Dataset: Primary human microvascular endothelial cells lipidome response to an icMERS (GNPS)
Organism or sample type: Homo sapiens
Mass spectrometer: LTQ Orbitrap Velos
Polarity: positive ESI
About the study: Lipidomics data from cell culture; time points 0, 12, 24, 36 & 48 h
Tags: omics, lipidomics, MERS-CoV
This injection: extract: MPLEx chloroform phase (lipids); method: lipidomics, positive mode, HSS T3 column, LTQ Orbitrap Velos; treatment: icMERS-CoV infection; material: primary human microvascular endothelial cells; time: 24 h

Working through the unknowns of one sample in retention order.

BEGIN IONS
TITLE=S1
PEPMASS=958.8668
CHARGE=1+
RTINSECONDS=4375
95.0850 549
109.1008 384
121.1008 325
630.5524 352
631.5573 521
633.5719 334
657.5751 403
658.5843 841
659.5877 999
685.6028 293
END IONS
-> Ion formula C61H114NO6+; adduct and structure open. What was isolated is the M+2 isotope of that ion.

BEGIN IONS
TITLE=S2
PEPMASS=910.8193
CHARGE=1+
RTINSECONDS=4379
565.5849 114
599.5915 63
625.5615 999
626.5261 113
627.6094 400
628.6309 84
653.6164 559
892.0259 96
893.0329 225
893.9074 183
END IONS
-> Ion formula probably C59H108NO5+. This scan alone may not settle the call.

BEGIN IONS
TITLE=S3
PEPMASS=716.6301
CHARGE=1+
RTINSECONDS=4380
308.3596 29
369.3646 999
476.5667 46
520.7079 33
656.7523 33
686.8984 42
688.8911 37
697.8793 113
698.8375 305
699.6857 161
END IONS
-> Ion formula probably C49H82NO2+. This scan alone may not settle the call. Some main peaks are unassigned, so the spectrum may be mixed.

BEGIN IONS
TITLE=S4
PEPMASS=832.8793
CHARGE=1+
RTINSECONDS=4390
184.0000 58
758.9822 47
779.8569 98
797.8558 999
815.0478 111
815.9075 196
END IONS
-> Ion formula probably C56H114NO2+. This scan alone may not settle the call. Some main peaks are unassigned, so the spectrum may be mixed.

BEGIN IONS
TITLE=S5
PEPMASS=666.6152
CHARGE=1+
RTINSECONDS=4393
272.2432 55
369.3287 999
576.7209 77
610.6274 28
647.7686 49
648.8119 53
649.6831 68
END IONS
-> Ion formula C45H80NO2+; adduct and structure open. This scan alone may not settle the call.

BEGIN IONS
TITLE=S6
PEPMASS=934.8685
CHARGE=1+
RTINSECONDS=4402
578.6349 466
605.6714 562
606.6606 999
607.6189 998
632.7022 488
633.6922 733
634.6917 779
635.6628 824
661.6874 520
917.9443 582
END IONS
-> Ion formula probably C59H114NO6+. What was isolated is the M+2 isotope of that ion.

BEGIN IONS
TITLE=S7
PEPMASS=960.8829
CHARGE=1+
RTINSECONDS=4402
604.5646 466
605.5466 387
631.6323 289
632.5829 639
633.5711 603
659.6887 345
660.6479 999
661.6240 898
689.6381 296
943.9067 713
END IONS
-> Ion formula probably C61H116NO6+. What was isolated is the M+2 isotope of that ion.

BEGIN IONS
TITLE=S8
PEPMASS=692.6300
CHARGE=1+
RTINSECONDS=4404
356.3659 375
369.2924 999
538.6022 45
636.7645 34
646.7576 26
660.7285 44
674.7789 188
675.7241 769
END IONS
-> Ion formula C47H82NO2+; adduct and structure open. This scan alone may not settle the call. Some main peaks are unassigned, so the spectrum may be mixed.

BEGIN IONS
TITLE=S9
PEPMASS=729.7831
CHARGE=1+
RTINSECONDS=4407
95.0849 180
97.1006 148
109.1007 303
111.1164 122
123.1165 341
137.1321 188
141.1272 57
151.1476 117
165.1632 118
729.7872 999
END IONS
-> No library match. Candidate ion formulas, none certain: C51H101O+, score 0.67. The first would be C51H100O as [M+H]+. If C51H101O+: fragments: 165.1632 C12H21+, 151.1476 C11H19+, 141.1272 C9H17O+, 137.1321 C10H17+, 123.1165 C9H15+, 111.1164 C8H15+, 109.1007 C8H13+, 97.1006 C7H13+, 95.0849 C7H11+.

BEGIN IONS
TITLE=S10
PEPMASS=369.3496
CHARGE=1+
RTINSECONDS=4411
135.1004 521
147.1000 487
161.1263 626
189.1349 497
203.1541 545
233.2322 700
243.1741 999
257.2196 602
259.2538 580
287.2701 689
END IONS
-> Ion formula C27H45+; adduct and structure open. This scan alone may not settle the call. Some main peaks are unassigned, so the spectrum may be mixed.

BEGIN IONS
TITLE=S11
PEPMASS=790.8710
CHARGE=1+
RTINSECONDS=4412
296.3304 8 C20H42N+
520.5808 9 C36H74N+
534.5966 139 C37H76N+
535.5995 54
536.6039 8
538.5912 12 C36H76NO+
562.6274 9 C39H80N+
772.8630 41 C54H110N+
773.8671 24
790.8724 999 C54H112NO+ precursor
END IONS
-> Tentatively N,N-dioctadecyloctadecan-1-amine oxide, CCCCCCCCCCCCCCCCCC[N+]([O-])(CCCCCCCCCCCCCCCCCC)CCCCCCCCCCCCCCCCCC or a related isomer (C54H111NO, [M+H]+). Confidence 0.60.
Ranked candidates for C54H111NO [M+H]+: N,N-dioctadecyloctadecan-1-amine oxide, CCCCCCCCCCCCCCCCCC[N+]([O-])(CCCCCCCCCCCCCCCCCC)CCCCCCCCCCCCCCCCCC, p=0.60; none of these, p=0.40

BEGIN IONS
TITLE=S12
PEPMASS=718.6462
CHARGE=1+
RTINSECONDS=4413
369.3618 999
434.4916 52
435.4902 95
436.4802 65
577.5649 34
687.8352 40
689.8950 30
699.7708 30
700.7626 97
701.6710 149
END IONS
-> Ion formula probably C49H84NO2+. This scan alone may not settle the call.

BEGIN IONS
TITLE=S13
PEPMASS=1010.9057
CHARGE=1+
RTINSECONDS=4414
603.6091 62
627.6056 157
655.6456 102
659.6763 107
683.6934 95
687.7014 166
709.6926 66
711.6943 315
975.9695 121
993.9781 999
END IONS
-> Ion formula probably C65H120NO6+. Some main peaks are unassigned, so the spectrum may be mixed.

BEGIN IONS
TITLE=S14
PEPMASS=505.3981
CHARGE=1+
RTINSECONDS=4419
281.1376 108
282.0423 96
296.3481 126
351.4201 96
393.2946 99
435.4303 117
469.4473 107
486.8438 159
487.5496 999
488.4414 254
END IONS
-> Ion formula probably C30H53N2O4+. This scan alone may not settle the call. Some main peaks are unassigned, so the spectrum may be mixed.

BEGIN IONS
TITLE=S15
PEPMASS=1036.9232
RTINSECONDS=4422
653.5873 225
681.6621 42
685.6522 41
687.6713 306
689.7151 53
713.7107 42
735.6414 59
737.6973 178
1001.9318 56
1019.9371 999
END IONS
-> Ion formula probably C67H122NO6+. Some main peaks are unassigned, so the spectrum may be mixed.

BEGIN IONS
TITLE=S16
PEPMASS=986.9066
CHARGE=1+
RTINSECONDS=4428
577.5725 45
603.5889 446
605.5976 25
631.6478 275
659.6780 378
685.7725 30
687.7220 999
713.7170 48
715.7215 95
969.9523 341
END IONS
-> Ion formula probably C63H120NO6+.

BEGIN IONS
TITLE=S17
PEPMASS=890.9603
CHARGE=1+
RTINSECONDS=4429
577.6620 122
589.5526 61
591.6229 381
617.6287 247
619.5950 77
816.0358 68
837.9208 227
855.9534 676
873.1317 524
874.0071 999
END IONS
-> Ion formula probably C60H124NO2+. This scan alone may not settle the call.

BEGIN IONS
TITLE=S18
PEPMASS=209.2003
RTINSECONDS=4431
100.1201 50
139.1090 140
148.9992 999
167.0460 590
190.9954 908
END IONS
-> Ion formula C13H25N2+; adduct and structure open. This scan alone may not settle the call. Some main peaks are unassigned, so the spectrum may be mixed.

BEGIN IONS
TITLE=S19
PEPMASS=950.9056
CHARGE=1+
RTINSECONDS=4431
95.0850 999 C7H11+
97.1006 353 C7H13+
109.1008 860 C8H13+
123.1164 492 C9H15+
137.1321 264 C10H17+
311.2935 658 C20H39O2+
312.2974 515
383.3501 224 C24H47O3+
649.6101 925 C42H81O4+
894.7864 333
END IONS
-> Ion formula probably C60H120NO6+.

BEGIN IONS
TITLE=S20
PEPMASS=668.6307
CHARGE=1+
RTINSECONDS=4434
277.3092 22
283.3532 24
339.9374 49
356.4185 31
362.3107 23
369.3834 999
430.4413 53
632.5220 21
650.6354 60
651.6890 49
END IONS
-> Ion formula probably C45H82NO2+.

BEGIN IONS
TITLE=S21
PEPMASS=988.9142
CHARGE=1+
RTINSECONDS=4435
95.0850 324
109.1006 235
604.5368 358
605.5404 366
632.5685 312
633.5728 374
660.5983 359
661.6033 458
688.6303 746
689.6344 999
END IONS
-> Ion formula probably C63H120NO6+. What was isolated is the M+2 isotope of that ion.

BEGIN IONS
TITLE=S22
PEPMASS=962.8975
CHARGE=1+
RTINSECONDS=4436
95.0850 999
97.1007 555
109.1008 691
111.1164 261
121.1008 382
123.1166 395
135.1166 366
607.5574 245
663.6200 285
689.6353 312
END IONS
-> Ion formula probably C61H118NO6+.

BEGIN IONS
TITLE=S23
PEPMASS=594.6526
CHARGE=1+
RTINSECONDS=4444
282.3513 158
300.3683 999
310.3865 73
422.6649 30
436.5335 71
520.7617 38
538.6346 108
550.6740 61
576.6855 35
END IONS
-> Ion formula C40H84NO+; adduct and structure open. This scan alone may not settle the call. Some main peaks are unassigned, so the spectrum may be mixed.

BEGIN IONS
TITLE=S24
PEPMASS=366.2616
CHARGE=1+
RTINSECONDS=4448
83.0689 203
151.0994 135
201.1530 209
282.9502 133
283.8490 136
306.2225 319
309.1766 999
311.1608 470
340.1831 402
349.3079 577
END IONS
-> Ion formula probably C21H36NO4+. This scan alone may not settle the call.

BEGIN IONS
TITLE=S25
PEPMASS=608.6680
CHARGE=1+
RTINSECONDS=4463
282.3150 120 C19H40N+
286.3102 7 C18H40NO+
296.3306 47 C20H42N+
300.3254 12 C19H42NO+
352.3932 48 C24H50N+
436.4871 11 C30H62N+
520.5806 12 C36H74N+
590.6589 37 C41H84N+
591.6619 10
608.6691 999 C41H86NO+ precursor
END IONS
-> Ion formula probably C41H86NO+. This scan alone may not settle the call. Confidence 0.73.

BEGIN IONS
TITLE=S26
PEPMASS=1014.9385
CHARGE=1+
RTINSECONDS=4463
603.6274 305
605.6314 38
631.6889 183
659.7043 664 C46H91O+
687.7291 999
689.8248 33
713.7560 60
715.7639 841 C50H99O+
743.7982 32
998.0311 414
END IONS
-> Ion formula probably C65H124NO6+. This scan alone may not settle the call. Confidence 0.74.

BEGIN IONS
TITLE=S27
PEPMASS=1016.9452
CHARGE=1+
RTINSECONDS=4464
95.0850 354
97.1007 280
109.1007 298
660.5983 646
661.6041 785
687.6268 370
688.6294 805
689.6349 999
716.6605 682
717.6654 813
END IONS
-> Ion formula probably C65H124NO6+. What was isolated is the M+2 isotope of that ion.

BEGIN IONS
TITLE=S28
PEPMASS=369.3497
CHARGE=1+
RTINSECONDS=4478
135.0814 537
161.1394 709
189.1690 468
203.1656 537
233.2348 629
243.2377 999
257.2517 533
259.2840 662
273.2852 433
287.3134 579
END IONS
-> Ion formula C27H45+; adduct and structure open. This scan alone may not settle the call. Some main peaks are unassigned, so the spectrum may be mixed.

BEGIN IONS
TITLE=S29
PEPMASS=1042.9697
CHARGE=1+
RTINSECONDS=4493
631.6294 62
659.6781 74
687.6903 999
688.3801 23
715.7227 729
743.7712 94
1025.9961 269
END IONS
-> Ion formula C67H128NO6+; adduct and structure open. This scan alone may not settle the call.

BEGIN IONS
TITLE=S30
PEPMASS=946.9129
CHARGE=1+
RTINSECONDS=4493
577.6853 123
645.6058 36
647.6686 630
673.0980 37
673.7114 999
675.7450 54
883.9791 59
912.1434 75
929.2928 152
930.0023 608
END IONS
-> Ion formula probably C61H120NO5+. This scan alone may not settle the call.

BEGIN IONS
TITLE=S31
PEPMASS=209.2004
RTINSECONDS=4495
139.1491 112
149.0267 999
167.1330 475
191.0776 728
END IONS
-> Ion formula C13H25N2+; adduct and structure open. This scan alone may not settle the call. Some main peaks are unassigned, so the spectrum may be mixed.

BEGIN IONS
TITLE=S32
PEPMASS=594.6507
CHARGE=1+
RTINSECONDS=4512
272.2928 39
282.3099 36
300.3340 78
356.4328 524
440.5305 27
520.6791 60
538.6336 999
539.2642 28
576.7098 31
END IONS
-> Ion formula probably C40H84NO+. This scan alone may not settle the call.

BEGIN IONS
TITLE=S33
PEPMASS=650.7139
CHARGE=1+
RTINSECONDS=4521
282.3148 112 C19H40N+
286.3096 65 C18H40NO+
300.3254 70 C19H42NO+
328.3565 999 C21H46NO+
338.3772 118 C23H48N+
370.4035 106 C24H52NO+
412.4503 160 C27H58NO+
454.4972 107 C30H64NO+
496.5439 114 C33H70NO+
650.7173 153 C44H92NO+ precursor
END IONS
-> Ion formula probably C44H92NO+. Confidence 0.68.

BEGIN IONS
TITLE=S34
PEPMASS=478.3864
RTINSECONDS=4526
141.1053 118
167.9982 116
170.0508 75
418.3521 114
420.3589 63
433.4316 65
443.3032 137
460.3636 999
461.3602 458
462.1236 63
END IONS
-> Ion formula probably C29H52NO4+. This scan alone may not settle the call.
